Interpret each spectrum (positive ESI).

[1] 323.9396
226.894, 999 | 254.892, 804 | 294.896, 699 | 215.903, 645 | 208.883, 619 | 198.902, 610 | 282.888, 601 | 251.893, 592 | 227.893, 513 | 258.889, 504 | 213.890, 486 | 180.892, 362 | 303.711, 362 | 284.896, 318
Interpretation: No confident match or formula. tR 17.4 min.

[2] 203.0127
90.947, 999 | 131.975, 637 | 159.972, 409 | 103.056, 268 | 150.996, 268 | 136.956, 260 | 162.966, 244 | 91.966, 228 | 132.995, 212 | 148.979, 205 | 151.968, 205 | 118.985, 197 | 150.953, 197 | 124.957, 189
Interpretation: Losses from the precursor: 3 H2O to 148.979. tR 19.2 min.

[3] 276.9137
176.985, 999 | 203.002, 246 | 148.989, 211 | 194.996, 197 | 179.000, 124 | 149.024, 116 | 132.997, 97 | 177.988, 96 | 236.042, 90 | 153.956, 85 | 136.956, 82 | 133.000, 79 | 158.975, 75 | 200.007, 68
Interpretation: Likely iron adduct ion: FeC6H5O7S+. A better scan would help confirm this. Estimated probability 0.69. tR 17.4 min.

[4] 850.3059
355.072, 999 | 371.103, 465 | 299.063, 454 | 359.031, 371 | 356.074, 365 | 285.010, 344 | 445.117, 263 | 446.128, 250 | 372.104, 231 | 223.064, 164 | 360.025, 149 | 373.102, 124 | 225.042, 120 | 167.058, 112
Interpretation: Likely siloxane background ion. A better scan would help confirm this. Estimated probability 0.93. tR 16.8 min.

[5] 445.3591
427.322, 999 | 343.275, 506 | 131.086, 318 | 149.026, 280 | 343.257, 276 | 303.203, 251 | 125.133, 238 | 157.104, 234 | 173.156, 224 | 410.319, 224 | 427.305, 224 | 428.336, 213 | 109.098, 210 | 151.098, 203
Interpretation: Losses from the precursor: H2O + NH3 to 410.319. Low-mass fragments fit 125.133 C9H17+. tR 16.0 min.

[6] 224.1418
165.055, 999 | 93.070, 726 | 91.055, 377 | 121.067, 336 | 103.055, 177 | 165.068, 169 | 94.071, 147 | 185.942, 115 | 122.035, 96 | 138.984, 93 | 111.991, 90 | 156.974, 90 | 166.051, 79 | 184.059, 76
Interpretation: Losses from the precursor: C3H9N to 165.068. Low-mass fragments fit 91.055 C7H7+. Candidate ion formulas, none certain: C11H18N3O2+ 0.31. tR 19.4 min.

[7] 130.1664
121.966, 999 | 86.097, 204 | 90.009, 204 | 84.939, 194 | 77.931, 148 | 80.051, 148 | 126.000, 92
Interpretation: Not annotated. tR 16.0 min.

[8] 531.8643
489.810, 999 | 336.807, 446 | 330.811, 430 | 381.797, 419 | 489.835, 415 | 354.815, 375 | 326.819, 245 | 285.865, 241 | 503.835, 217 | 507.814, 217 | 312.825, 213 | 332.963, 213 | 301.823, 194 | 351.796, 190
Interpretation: Losses from the precursor: C3H6 to 489.810, C6H12O6 to 351.796. tR 17.4 min.

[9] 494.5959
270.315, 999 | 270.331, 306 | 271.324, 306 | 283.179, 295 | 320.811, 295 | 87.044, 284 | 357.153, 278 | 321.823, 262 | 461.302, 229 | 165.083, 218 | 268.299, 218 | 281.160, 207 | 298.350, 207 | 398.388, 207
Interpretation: Low-mass fragments fit 87.044 C4H7O2+. tR 16.1 min.

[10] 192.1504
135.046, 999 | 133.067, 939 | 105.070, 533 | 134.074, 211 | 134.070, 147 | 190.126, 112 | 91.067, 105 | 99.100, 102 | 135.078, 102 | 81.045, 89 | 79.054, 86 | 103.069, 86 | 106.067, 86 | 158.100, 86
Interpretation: Low-mass fragments fit 81.045 C4H5N2+. tR 16.1 min.

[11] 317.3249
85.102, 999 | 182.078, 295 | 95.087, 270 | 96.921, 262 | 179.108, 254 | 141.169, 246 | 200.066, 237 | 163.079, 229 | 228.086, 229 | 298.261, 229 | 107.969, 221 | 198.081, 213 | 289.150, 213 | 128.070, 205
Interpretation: Low-mass fragments fit 95.087 C7H11+, 85.102 C6H13+. tR 16.2 min.

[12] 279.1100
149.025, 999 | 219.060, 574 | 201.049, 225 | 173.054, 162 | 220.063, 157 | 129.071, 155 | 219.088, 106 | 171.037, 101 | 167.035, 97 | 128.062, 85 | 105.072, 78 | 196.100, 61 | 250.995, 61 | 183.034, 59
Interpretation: Losses from the precursor: C2H4O2 to 219.088. Low-mass fragments fit 173.054 C6H9N2O4+. tR 16.7 min.
